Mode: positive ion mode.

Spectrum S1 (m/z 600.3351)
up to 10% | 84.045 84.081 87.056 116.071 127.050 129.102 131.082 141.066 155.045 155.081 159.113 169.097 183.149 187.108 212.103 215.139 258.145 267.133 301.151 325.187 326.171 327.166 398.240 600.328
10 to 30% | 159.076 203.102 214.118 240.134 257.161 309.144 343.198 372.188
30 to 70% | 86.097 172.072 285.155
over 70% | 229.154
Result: Likely formula C26H45N7O9 ([M+H]+, ion C26H46N7O9+). Elutes at 222 s.
Peak formulas, by exact mass: 84.045 C4H6NO+; 84.081 C5H10N+; 86.097 C5H12N+; 87.056 C3H7N2O+; 116.071 C5H10NO2+; 127.050 C5H7N2O2+; 129.102 C6H13N2O+; 131.082 C5H11N2O2+; 141.066 C6H9N2O2+; 155.045 C6H7N2O3+; 155.081 C7H11N2O2+; 159.076 C6H11N2O3+; 159.113 C7H15N2O2+; 169.097 C8H13N2O2+; 172.072 C6H10N3O3+; 183.149 C10H19N2O+; 187.108 C8H15N2O3+; 203.102 C8H15N2O4+; 212.103 C9H14N3O3+; 214.118 C9H16N3O3+; 215.139 C10H19N2O3+; 229.154 C11H21N2O3+; 240.134 C11H18N3O3+; 257.161 C11H21N4O3+; 258.145 C11H20N3O4+; 301.151 C12H21N4O5+; 309.144 C15H21N2O5+; 326.171 C15H24N3O5+; 372.188 C15H26N5O6+

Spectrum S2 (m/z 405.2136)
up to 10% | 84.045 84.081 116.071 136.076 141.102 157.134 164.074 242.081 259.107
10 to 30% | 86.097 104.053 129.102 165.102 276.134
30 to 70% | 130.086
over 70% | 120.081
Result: Small ions: 165.102 C9H13N2O+, 130.086 C6H12NO2+, 129.102 C6H13N2O+, 120.081 C8H10N+, 116.071 C5H10NO2+, 86.097 C5H12N+, 84.081 C5H10N+, 84.045 C4H6NO+. Often a marker: 120.081 (phenylalanine immonium), 86.097 (leucine or isoleucine immonium); isomers are possible. Elutes at 219 s.

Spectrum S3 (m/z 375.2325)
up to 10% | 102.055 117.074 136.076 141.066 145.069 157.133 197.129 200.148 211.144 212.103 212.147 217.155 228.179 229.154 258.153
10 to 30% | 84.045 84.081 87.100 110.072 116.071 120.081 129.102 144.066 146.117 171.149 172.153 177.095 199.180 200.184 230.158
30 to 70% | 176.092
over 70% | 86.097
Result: Likely formula C17H31N3O6 ([M+H]+, ion C17H32N3O6+). What was isolated is the M+1 isotope of that ion. Elutes at 212 s.

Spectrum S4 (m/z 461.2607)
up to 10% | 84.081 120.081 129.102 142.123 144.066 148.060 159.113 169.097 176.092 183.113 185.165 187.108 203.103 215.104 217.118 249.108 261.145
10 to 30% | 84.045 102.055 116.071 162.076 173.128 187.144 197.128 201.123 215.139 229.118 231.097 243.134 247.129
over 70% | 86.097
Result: Best ion formula, uncertain: C20H37N4O8+. Elutes at 204 s.
Peak formulas, by exact mass: 84.045 C4H6NO+; 84.081 C5H10N+; 86.097 C5H12N+; 102.055 C4H8NO2+; 116.071 C5H10NO2+; 120.081 C8H10N+; 129.102 C6H13N2O+; 142.123 C8H16NO+; 144.066 C6H10NO3+; 148.060 C5H10NO4+; 159.113 C7H15N2O2+; 162.076 C6H12NO4+; 169.097 C8H13N2O2+; 173.128 C8H17N2O2+; 176.092 C7H14NO4+; 183.113 C9H15N2O2+; 185.165 C10H21N2O+; 187.108 C8H15N2O3+; 187.144 C9H19N2O2+; 197.128 C10H17N2O2+; 201.123 C9H17N2O3+; 203.103 C8H15N2O4+; 215.139 C10H19N2O3+; 217.118 C9H17N2O4+; 229.118 C10H17N2O4+; 231.097 C9H15N2O5+; 243.134 C11H19N2O4+; 247.129 C10H19N2O5+; 249.108 C9H17N2O6+; 261.145 C11H21N2O5+

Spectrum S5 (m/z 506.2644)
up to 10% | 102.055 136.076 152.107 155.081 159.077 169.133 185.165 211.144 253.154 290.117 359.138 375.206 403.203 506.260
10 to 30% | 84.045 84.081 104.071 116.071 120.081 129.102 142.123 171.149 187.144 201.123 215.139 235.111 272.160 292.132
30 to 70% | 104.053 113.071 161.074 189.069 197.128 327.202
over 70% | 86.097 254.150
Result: Small ions: 171.149 C9H19N2O+, 169.133 C9H17N2O+, 159.077 C6H11N2O3+, 155.081 C7H11N2O2+, 152.107 C9H14NO+, 142.123 C8H16NO+, 136.076 C8H10NO+, 129.102 C6H13N2O+, 120.081 C8H10N+, 116.071 C5H10NO2+, 113.071 C5H9N2O+, 104.071 C4H10NO2+, 102.055 C4H8NO2+, 86.097 C5H12N+, 84.081 C5H10N+, 84.045 C4H6NO+. Often a marker: 120.081 (phenylalanine immonium), 86.097 (leucine or isoleucine immonium), 84.081 (lysine or pipecolate immonium); isomers are possible. Elutes at 223 s.

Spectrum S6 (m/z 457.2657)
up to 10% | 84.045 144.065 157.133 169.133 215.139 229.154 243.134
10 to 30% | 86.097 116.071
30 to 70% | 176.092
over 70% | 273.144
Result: Best ion formula, uncertain: C21H37N4O7+. Another ion of the same compound would help confirm this. Elutes at 220 s.
Peak formulas, by exact mass: 84.045 C4H6NO+; 86.097 C5H12N+; 116.071 C5H10NO2+; 144.065 C6H10NO3+; 157.133 C8H17N2O+; 169.133 C9H17N2O+; 176.092 C7H14NO4+; 215.139 C10H19N2O3+; 229.154 C11H21N2O3+; 243.134 C11H19N2O4+; 273.144 C12H21N2O5+

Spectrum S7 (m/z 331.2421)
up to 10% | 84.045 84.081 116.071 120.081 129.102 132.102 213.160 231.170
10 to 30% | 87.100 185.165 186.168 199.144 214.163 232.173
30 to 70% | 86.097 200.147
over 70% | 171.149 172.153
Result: Small ions: 171.149 C9H19N2O+, 132.102 C6H14NO2+, 129.102 C6H13N2O+, 120.081 C8H10N+, 116.071 C5H10NO2+, 86.097 C5H12N+, 84.081 C5H10N+, 84.045 C4H6NO+. Often a marker: 86.097 (leucine or isoleucine immonium); isomers are possible. Elutes at 218 s.

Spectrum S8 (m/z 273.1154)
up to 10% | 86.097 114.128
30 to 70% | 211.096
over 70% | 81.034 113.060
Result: Formula candidates: C13H21O4S+ (61% of fragment height). Small ions: 113.060 C6H9O2+, 81.034 C5H5O+. Elutes at 220 s.

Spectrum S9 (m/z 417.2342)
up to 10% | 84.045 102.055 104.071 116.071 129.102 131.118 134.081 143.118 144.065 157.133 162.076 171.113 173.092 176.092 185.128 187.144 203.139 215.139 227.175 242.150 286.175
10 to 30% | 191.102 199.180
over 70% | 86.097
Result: Likely formula C18H32N4O7 ([M+H]+, ion C18H33N4O7+). Elutes at 210 s.
Peak formulas, by exact mass: 84.045 C4H6NO+; 86.097 C5H12N+; 102.055 C4H8NO2+; 104.071 C4H10NO2+; 116.071 C5H10NO2+; 129.102 C6H13N2O+; 131.118 C6H15N2O+; 134.081 C5H12NO3+; 143.118 C7H15N2O+; 144.065 C6H10NO3+; 157.133 C8H17N2O+; 162.076 C6H12NO4+; 171.113 C8H15N2O2+; 173.092 C7H13N2O3+; 176.092 C7H14NO4+; 185.128 C9H17N2O2+; 187.144 C9H19N2O2+; 191.102 C7H15N2O4+; 199.180 C11H23N2O+; 203.139 C9H19N2O3+; 215.139 C10H19N2O3+; 227.175 C12H23N2O2+; 242.150 C11H20N3O3+

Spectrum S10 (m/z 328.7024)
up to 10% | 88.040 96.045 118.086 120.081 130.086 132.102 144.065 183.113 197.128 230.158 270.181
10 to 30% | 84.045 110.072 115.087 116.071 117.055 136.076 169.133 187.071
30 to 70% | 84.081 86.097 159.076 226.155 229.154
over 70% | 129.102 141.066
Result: Small ions: 120.081 C8H10N+, 118.086 C5H12NO2+, 117.055 C5H9O3+, 116.071 C5H10NO2+, 115.087 C5H11N2O+, 110.072 C5H8N3+, 96.045 C5H6NO+, 88.040 C3H6NO2+, 86.097 C5H12N+, 84.081 C5H10N+, 84.045 C4H6NO+. Often a marker: 86.097 (leucine or isoleucine immonium), 84.081 (lysine or pipecolate immonium); isomers are possible. Elutes at 216 s.

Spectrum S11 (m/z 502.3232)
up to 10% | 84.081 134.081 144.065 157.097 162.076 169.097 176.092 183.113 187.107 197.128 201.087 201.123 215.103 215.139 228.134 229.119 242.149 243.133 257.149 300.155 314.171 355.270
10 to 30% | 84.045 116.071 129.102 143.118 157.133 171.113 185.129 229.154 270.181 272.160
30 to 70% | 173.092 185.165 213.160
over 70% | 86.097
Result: Likely formula C23H43N5O7 ([M+H]+, ion C23H44N5O7+). Elutes at 224 s.
Peak formulas, by exact mass: 84.045 C4H6NO+; 84.081 C5H10N+; 86.097 C5H12N+; 116.071 C5H10NO2+; 129.102 C6H13N2O+; 134.081 C5H12NO3+; 143.118 C7H15N2O+; 144.065 C6H10NO3+; 157.097 C7H13N2O2+; 157.133 C8H17N2O+; 162.076 C6H12NO4+; 169.097 C8H13N2O2+; 171.113 C8H15N2O2+; 173.092 C7H13N2O3+; 176.092 C7H14NO4+; 183.113 C9H15N2O2+; 185.129 C9H17N2O2+; 185.165 C10H21N2O+; 187.107 C8H15N2O3+; 197.128 C10H17N2O2+; 201.087 C8H13N2O4+; 201.123 C9H17N2O3+; 213.160 C11H21N2O2+; 215.103 C9H15N2O4+; 215.139 C10H19N2O3+; 228.134 C10H18N3O3+; 229.119 C10H17N2O4+; 229.154 C11H21N2O3+; 242.149 C11H20N3O3+; 243.133 C11H19N2O4+; 257.149 C12H21N2O4+; 270.181 C13H24N3O3+; 272.160 C12H22N3O4+; 300.155 C13H22N3O5+; 314.171 C14H24N3O5+; 355.270 C18H35N4O3+

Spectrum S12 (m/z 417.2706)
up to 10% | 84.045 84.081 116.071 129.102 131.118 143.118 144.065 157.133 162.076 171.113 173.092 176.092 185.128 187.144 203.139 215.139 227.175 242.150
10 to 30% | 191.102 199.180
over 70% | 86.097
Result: Likely formula C19H36N4O6 ([M+H]+, ion C19H37N4O6+). Elutes at 209 s.
Peak formulas, by exact mass: 84.045 C4H6NO+; 84.081 C5H10N+; 86.097 C5H12N+; 116.071 C5H10NO2+; 129.102 C6H13N2O+; 131.118 C6H15N2O+; 143.118 C7H15N2O+; 144.065 C6H10NO3+; 157.133 C8H17N2O+; 162.076 C6H12NO4+; 171.113 C8H15N2O2+; 173.092 C7H13N2O3+; 176.092 C7H14NO4+; 185.128 C9H17N2O2+; 187.144 C9H19N2O2+; 191.102 C7H15N2O4+; 199.180 C11H23N2O+; 203.139 C9H19N2O3+; 215.139 C10H19N2O3+; 227.175 C12H23N2O2+; 242.150 C11H20N3O3+

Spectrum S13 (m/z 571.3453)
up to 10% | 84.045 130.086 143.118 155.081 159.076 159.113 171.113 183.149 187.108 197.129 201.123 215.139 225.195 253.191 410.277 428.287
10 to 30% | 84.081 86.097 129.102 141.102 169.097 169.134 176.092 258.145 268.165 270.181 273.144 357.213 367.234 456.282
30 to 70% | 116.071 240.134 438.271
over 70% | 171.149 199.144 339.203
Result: Likely formula C26H46N6O8 ([M+H]+, ion C26H47N6O8+). Elutes at 207 s.
Peak formulas, by exact mass: 84.045 C4H6NO+; 84.081 C5H10N+; 86.097 C5H12N+; 116.071 C5H10NO2+; 129.102 C6H13N2O+; 130.086 C6H12NO2+; 141.102 C7H13N2O+; 143.118 C7H15N2O+; 155.081 C7H11N2O2+; 159.076 C6H11N2O3+; 159.113 C7H15N2O2+; 169.097 C8H13N2O2+; 169.134 C9H17N2O+; 171.113 C8H15N2O2+; 171.149 C9H19N2O+; 176.092 C7H14NO4+; 183.149 C10H19N2O+; 187.108 C8H15N2O3+; 197.129 C10H17N2O2+; 199.144 C10H19N2O2+; 201.123 C9H17N2O3+; 215.139 C10H19N2O3+; 225.195 C13H25N2O+; 240.134 C11H18N3O3+; 253.191 C14H25N2O2+; 258.145 C11H20N3O4+; 268.165 C13H22N3O3+; 270.181 C13H24N3O3+; 273.144 C12H21N2O5+; 357.213 C16H29N4O5+; 367.234 C18H31N4O4+; 410.277 C20H36N5O4+; 428.287 C20H38N5O5+; 438.271 C21H36N5O5+; 456.282 C21H38N5O6+

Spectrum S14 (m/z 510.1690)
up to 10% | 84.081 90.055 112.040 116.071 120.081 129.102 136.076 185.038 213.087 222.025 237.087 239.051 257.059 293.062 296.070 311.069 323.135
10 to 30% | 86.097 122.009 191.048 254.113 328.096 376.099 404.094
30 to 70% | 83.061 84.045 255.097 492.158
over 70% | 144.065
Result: Formula candidates: C18H32N5O8S2+ (100% of fragment height). Small ions: 144.065 C6H10NO3+, 136.076 C8H10NO+, 129.102 C6H13N2O+, 120.081 C8H10N+, 116.071 C5H10NO2+, 112.040 C5H6NO2+, 90.055 C3H8NO2+, 86.097 C5H12N+, 84.045 C4H6NO+, 83.061 C4H7N2+. Often a marker: 84.045 (glutamate or glutamine fragment); isomers are possible. Elutes at 203 s.

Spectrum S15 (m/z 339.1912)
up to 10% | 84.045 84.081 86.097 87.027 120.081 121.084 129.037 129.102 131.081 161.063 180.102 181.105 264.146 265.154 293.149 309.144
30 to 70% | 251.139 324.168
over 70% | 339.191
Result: Best ion formula, uncertain: C17H27N2O5+. Elutes at 223 s.
Peak formulas, by exact mass: 84.045 C4H6NO+; 84.081 C5H10N+; 86.097 C5H12N+; 120.081 C8H10N+; 129.102 C6H13N2O+; 131.081 C5H11N2O2+; 180.102 C10H14NO2+; 251.139 C13H19N2O3+ (C4H8O2 lost); 265.154 C14H21N2O3+ (C3H6O2 lost); 293.149 C15H21N2O4+ (C2H6O lost); 309.144 C15H21N2O5+ (C2H6 lost); 324.168 C16H24N2O5+•; 339.191 precursor

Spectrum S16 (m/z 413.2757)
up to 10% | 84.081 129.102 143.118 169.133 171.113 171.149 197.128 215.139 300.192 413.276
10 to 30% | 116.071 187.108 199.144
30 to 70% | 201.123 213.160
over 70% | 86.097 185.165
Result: Likely formula C20H36N4O5 ([M+H]+, ion C20H37N4O5+). Elutes at 212 s.
Peak formulas, by exact mass: 84.081 C5H10N+; 86.097 C5H12N+; 116.071 C5H10NO2+; 129.102 C6H13N2O+; 143.118 C7H15N2O+; 169.133 C9H17N2O+; 171.113 C8H15N2O2+; 171.149 C9H19N2O+; 185.165 C10H21N2O+; 187.108 C8H15N2O3+; 197.128 C10H17N2O2+; 199.144 C10H19N2O2+; 201.123 C9H17N2O3+; 213.160 C11H21N2O2+; 215.139 C10H19N2O3+; 300.192 C14H26N3O4+; 413.276 precursor

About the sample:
Source given for the study: environmental samples
MS platform: Q Exactive
Preparation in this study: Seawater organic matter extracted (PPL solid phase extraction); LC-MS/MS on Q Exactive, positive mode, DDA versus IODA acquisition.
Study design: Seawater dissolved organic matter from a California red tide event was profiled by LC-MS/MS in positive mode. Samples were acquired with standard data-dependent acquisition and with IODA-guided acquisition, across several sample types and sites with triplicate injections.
Material: seawater dissolved organic matter
Method: IODA acquisition, positive mode
Study: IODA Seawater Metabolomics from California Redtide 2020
